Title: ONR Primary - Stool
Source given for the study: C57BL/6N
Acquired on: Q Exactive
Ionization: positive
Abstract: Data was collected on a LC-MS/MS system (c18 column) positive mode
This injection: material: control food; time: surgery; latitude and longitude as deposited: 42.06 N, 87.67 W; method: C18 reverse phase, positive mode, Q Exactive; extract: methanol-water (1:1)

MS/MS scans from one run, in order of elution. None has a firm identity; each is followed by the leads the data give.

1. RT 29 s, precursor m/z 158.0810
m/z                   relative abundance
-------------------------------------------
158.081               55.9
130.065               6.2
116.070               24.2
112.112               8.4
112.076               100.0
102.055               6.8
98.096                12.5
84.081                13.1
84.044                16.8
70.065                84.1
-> [M+H]+ of C7H11NO3, probably N-acetylproline, CC(=O)N1CCCC1C(=O)O. Confidence 0.79.
Peak formulas, by exact mass: 158.081 precursor | 116.070 C5H10NO2+ loss of C2H2O | 112.076 C6H10NO+ loss of CH2O2 | 102.055 C4H8NO2+ loss of C3H4O | 84.081 C5H10N+ loss of C2H2O3 | 84.044 C4H6NO+ loss of C3H6O2 | 70.065 C4H8N+ pyrrolinium (proline/pyrrolidine immonium)
Structure candidates for C7H11NO3 [M+H]+, most likely first: N-acetylproline, CC(=O)N1CCCC1C(=O)O 0.79 | something else 0.21

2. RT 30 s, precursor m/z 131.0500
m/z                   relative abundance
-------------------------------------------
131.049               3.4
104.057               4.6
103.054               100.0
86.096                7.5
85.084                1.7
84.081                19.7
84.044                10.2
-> Neutral losses: CO to 103.054. By mass alone: 103.054 C8H7+, 84.081 C5H10N+. No formula scored well. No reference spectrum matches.

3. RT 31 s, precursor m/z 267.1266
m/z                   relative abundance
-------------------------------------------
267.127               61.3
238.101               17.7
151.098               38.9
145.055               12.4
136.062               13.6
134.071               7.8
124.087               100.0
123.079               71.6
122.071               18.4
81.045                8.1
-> Tentative composition C12H19N4OS+. Confidence 0.83.
Peak formulas, by exact mass: 267.127 precursor | 238.101 C11H16N3OS+ loss of CH3N | 151.098 C7H11N4+ | 134.071 C7H8N3+ | 124.087 C6H10N3+ | 123.079 C6H9N3+• | 122.071 C6H8N3+ | 81.045 C4H5N2+

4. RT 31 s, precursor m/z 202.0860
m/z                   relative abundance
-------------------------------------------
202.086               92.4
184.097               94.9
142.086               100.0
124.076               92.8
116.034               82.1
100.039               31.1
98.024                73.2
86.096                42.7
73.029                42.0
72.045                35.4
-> Tentative composition C12H12NO2+.

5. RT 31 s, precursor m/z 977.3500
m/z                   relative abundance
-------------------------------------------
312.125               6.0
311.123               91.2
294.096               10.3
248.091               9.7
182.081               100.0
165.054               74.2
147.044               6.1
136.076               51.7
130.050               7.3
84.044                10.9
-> By mass alone: 136.076 C8H10NO+, 130.050 C5H8NO3+, 84.044 C4H6NO+. No formula scored well. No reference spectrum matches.

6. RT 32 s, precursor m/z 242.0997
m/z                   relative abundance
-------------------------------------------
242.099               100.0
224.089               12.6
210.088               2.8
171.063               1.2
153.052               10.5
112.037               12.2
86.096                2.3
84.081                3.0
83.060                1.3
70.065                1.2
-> [M+Na]+ of C9H17NO5, probably pantothenic acid, CC(C)(CO)C(O)C(=O)NCCC(=O)O. Confidence 0.81.
Peak formulas, by exact mass: 242.099 precursor | 224.089 C9H15NNaO4+ loss of H2O | 171.063 C6H12NaO4+ loss of C3H5NO | 153.052 C6H10NaO3+ loss of C3H7NO2 | 112.037 C3H7NNaO2+ | 86.096 C5H12N+ | 84.081 C5H10N+ | 70.065 C4H8N+
Structure candidates for C9H17NO5 [M+Na]+, most likely first: pantothenic acid, CC(C)(CO)C(O)C(=O)NCCC(=O)O 0.81 | something else 0.19

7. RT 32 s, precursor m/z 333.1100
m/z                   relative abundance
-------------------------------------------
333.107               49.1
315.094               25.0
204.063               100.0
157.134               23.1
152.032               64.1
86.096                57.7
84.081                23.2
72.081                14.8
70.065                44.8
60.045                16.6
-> By mass alone: 157.134 C8H17N2O+, 86.096 C5H12N+, 84.081 C5H10N+, 72.081 C4H10N+, 70.065 C4H8N+, 60.045 C2H6NO+. No formula scored well. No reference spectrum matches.

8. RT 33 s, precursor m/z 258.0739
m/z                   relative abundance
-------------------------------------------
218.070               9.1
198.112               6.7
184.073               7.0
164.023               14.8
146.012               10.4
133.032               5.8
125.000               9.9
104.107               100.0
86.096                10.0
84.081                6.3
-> Tentative composition C12H13NNaO4+. Another ion of the same compound would help confirm this. Much of the strong signal is not assigned to this ion.

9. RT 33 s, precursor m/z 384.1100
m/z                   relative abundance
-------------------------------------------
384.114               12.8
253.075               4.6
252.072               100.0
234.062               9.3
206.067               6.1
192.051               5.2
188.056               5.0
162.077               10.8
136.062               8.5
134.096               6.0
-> By mass alone: 162.077 C7H8N5+, 136.062 C5H6N5+, 134.096 C9H12N+. No formula scored well. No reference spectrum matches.

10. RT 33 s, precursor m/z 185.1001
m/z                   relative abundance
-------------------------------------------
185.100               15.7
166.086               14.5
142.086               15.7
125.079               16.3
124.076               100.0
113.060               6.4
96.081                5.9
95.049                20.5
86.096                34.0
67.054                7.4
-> Ion formula C9H14NO3+; adduct and structure open. The selected precursor is its M+1 isotope peak. Confidence 0.98.

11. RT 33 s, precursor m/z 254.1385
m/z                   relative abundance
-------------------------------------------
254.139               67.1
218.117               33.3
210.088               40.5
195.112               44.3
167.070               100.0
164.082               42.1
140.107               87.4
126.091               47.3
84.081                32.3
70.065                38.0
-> Tentative composition C13H20NO4+. Confidence 0.69.
Peak formulas, by exact mass: 254.139 precursor | 218.117 C13H16NO2+ loss of 2 H2O | 210.088 C11H14O4+• | 167.070 C9H11O3+ loss of C4H9NO | 140.107 C8H14NO+ | 126.091 C7H12NO+ | 84.081 C5H10N+ | 70.065 C4H8N+

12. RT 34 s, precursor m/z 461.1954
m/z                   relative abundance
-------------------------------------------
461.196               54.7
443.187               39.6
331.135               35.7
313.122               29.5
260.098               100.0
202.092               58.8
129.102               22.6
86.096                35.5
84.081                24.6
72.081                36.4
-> By mass alone: 129.102 C6H13N2O+, 86.096 C5H12N+, 84.081 C5H10N+, 72.081 C4H10N+. No formula scored well. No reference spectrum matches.

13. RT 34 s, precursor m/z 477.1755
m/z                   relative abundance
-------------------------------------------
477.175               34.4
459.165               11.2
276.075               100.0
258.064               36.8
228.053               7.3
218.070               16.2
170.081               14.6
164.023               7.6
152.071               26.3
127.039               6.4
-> Neutral losses: H2O to 459.165. By mass alone: 170.081 C8H12NO3+, 152.071 C8H10NO2+, 127.039 C6H7O3+. No formula scored well. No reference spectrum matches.

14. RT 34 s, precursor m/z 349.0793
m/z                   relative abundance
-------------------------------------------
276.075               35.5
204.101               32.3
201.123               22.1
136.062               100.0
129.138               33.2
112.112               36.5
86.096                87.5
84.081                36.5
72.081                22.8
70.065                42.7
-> Tentative composition C14H18KN2O6+. Another ion of the same compound would help confirm this. Confidence 0.61.
Peak formulas, by exact mass: 204.101 C12H14NO2+ | 112.112 C7H14N+ | 86.096 C5H12N+ | 84.081 C5H10N+ | 72.081 C4H10N+ | 70.065 C4H8N+

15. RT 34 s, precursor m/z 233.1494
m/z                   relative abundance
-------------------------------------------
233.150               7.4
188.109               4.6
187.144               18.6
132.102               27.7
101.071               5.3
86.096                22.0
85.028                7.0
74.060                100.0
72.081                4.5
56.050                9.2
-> Likely formula C10H20N2O4 ([M+H]+, ion C10H21N2O4+). Likely class: Carboxylic acids and derivatives. Confidence 0.98.
Peak formulas, by exact mass: 233.150 precursor | 187.144 C9H19N2O2+ loss of CH2O2 | 132.102 C6H14NO2+ | 101.071 C4H9N2O+ | 86.096 C5H12N+ | 85.028 C4H5O2+ | 74.060 C3H8NO+ | 72.081 C4H10N+ | 56.050 C3H6N+
Structure candidates for C10H20N2O4 [M+H]+, most likely first: Threonylleucine, CC(C)CC(NC(=O)C(N)C(C)O)C(=O)O 0.30 | Thr-Ile, CCC(C)C(NC(=O)C(N)C(C)O)C(=O)O 0.10 | something else 0.60

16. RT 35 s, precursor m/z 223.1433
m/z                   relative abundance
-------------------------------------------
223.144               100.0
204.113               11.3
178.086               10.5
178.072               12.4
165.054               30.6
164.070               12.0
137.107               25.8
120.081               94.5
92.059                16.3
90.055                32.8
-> Tentative composition C12H19N2O2+. Confidence 0.78.
Peak formulas, by exact mass: 223.144 precursor | 178.086 C10H12NO2+ loss of C2H7N | 164.070 C9H10NO2+ loss of C3H9N | 137.107 C8H13N2+ loss of C4H6O2 | 120.081 C8H10N+ | 90.055 C3H8NO2+

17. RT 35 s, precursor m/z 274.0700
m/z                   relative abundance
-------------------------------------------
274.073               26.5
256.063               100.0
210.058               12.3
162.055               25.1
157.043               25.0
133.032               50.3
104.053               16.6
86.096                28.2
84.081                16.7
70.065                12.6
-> By mass alone: 86.096 C5H12N+, 84.081 C5H10N+, 70.065 C4H8N+. No formula scored well. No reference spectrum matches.

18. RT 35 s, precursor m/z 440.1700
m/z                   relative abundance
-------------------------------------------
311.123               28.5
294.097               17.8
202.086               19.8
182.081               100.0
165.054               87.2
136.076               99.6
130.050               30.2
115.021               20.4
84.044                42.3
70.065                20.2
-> By mass alone: 136.076 C8H10NO+, 130.050 C5H8NO3+, 84.044 C4H6NO+, 70.065 C4H8N+. Candidate ion formulas, none certain: C16H30N3O9S+, score 0.10. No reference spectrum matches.

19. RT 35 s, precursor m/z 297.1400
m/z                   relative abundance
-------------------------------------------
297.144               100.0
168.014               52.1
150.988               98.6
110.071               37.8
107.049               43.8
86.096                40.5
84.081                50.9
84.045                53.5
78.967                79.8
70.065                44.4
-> By mass alone: 86.096 C5H12N+, 84.081 C5H10N+, 84.045 C4H6NO+, 70.065 C4H8N+. No formula scored well. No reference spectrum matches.

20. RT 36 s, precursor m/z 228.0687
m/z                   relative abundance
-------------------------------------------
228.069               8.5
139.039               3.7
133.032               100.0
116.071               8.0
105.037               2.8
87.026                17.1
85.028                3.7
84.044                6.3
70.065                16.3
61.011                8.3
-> Tentative composition C10H14NO3S+. Confidence 0.70.
Peak formulas, by exact mass: 228.069 precursor | 133.032 C5H9O2S+ loss of C5H5NO | 116.071 C5H10NO2+ | 87.026 C4H7S+ | 84.044 C4H6NO+ | 70.065 C4H8N+ | 61.011 C2H5S+
Structure candidates for C10H14NO3S [M]+, most likely first: CSCCC(C(=O)O)[n+]1cccc(O)c1 (in silico) 0.17 | something else 0.83

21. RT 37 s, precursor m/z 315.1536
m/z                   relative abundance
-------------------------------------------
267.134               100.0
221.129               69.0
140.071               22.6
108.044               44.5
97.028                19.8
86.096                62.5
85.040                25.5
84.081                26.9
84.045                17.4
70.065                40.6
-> Candidate ion formulas, none certain: C14H23N2O6+, score 0.77. The first would be C14H22N2O6 as [M+H]+. Under C14H23N2O6+: peaks explained: 267.134 C13H19N2O4+, 221.129 C12H17N2O2+, 140.071 C7H10NO2+, 108.044 C6H6NO+, 97.028 C5H5O2+, 86.096 C5H12N+, 85.040 C3H5N2O+, 84.081 C5H10N+, 84.045 C4H6NO+, 70.065 C4H8N+. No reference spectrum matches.

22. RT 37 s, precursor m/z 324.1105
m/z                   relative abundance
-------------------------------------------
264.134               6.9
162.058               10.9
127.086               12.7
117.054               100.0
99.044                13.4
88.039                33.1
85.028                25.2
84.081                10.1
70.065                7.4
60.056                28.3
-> Neutral losses: C6H10O5 to 162.058. Candidate ion formulas, none certain: C12H22NO7S+, score 0.63. The first would be C12H21NO7S as [M+H]+. Under C12H22NO7S+: assigned ions: 162.058 C6H12NO2S+, 117.054 C5H9O3+, 99.044 C5H7O2+, 88.039 C3H6NO2+, 85.028 C4H5O2+, 84.081 C5H10N+, 70.065 C4H8N+. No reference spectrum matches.

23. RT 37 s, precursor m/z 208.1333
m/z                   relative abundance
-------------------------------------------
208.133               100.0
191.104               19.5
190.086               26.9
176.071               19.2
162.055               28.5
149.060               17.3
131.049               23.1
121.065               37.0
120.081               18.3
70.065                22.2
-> Tentative composition C12H18NO2+. Confidence 0.89.
Peak formulas, by exact mass: 208.133 precursor | 149.060 C9H9O2+ loss of C3H9N | 131.049 C9H7O+ loss of C3H11NO | 121.065 C8H9O+ loss of C4H9NO | 120.081 C8H10N+ loss of C4H8O2 | 70.065 C4H8N+

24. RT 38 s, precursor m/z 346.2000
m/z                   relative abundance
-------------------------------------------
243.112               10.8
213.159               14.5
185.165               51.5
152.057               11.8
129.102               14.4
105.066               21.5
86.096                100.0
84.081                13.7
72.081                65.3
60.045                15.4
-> By mass alone: 129.102 C6H13N2O+, 105.066 C3H9N2O2+, 86.096 C5H12N+, 84.081 C5H10N+, 72.081 C4H10N+, 60.045 C2H6NO+. No formula scored well. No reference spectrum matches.

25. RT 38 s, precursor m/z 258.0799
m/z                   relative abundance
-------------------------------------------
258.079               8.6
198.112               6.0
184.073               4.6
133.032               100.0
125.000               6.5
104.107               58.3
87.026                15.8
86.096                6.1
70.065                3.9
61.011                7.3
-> By mass alone: 104.107 C5H14NO+, 86.096 C5H12N+. Candidate ion formulas, none certain: C11H16NO4S+, score 0.26. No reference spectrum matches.

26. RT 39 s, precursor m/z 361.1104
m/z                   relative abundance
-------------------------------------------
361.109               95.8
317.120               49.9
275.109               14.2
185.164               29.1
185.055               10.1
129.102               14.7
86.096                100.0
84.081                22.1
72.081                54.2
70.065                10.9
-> Neutral losses: CO2 to 317.120, C3H2O3 to 275.109. By mass alone: 129.102 C6H13N2O+, 86.096 C5H12N+, 84.081 C5H10N+, 72.081 C4H10N+, 70.065 C4H8N+. No formula scored well. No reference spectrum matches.

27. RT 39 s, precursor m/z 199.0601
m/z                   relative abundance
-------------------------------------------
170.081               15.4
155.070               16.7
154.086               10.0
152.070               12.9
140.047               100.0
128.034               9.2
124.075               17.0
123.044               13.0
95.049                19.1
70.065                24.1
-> Neutral losses: CO2 to 155.070. By mass alone: 155.070 C8H11O3+, 128.034 C5H6NO3+, 123.044 C7H7O2+, 95.049 C6H7O+. No formula scored well. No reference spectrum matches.

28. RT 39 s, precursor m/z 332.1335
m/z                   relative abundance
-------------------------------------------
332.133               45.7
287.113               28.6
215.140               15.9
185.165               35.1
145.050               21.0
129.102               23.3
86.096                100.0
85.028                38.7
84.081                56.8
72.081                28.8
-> Tentative composition C14H22NO8+. Confidence 0.68.
Peak formulas, by exact mass: 332.133 precursor | 287.113 C13H19O7+ loss of CH3NO | 145.050 C6H9O4+ | 85.028 C4H5O2+

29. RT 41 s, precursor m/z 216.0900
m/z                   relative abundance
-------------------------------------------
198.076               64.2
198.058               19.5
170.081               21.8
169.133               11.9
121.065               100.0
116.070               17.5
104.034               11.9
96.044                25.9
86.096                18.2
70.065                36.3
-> By mass alone: 121.065 C8H9O+, 96.044 C5H6NO+, 86.096 C5H12N+, 70.065 C4H8N+. No formula scored well. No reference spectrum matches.

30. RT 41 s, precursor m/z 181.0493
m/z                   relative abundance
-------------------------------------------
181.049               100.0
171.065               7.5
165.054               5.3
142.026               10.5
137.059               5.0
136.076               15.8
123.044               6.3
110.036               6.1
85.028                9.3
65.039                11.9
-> Neutral losses: CO2 to 137.059. By mass alone: 123.044 C7H7O2+, 85.028 C4H5O2+, 65.039 C5H5+. No formula scored well. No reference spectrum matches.
